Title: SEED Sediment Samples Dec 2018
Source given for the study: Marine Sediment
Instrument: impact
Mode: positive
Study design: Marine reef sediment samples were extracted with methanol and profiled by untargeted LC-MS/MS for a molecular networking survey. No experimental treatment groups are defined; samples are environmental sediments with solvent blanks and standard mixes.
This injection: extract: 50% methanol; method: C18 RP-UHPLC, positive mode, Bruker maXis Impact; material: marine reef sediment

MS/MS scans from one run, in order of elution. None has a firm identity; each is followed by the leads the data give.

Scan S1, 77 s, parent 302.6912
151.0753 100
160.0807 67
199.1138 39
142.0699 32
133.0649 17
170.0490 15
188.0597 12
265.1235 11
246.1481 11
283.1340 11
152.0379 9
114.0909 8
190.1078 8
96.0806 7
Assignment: Unassigned.

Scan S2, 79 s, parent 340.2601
227.1756 100 C12H23N2O2+
209.1648 18 C12H21N2O+
228.1792 13
114.0911 9 C6H12NO+
96.0809 5 C6H10N+
210.1673 2
Assignment: Best ion formula, uncertain: C18H34N3O3+.
Candidates for C18H33N3O3 [M+H]+, with the chance of each: O=C1CCCCCNC(=O)CCCCCNC(=O)CCCCCN1: 45%; something else: 55%

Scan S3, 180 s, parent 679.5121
340.2593 100 C18H34N3O3+
322.2491 43 C18H32N3O2+
341.2629 22
323.2523 9
227.1758 6 C12H23N2O2+
209.1646 5 C12H21N2O+
342.2657 3
Assignment: Best ion formula, uncertain: C36H67N6O6+.

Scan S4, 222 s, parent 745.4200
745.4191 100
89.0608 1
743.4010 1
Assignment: The ion is C32H66NaO17+. This ion alone may not settle the call.

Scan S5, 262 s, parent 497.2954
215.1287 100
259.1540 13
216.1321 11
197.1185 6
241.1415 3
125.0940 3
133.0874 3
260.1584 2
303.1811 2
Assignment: Best ion formula, uncertain: C23H45O11+. This ion alone may not settle the call.

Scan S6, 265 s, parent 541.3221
215.1281 100 C11H19O4+
425.1602 20
259.1555 16
216.1312 13
483.1198 9
303.1806 9 C15H27O6+
197.1215 7
133.0855 6 C6H13O3+
89.0599 6 C4H9O2+
260.1588 5
241.1475 4
426.1637 4
485.1217 3
347.2045 3
Assignment: Likely formula C25H48O12 ([M+H]+, ion C25H49O12+). This scan alone may not settle the call.
Candidates for C25H48O12 [M+H]+, with the chance of each: O=C(CCCCCCCC(=O)OCCOCCOCCOCCO)OCCOCCOCCOCCO (in silico): 7%; O=C(O)CCCCCCCC(=O)OCCOCCOCCOCCOCCOCCOCCOCCO (in silico): 6%; something else: 87%
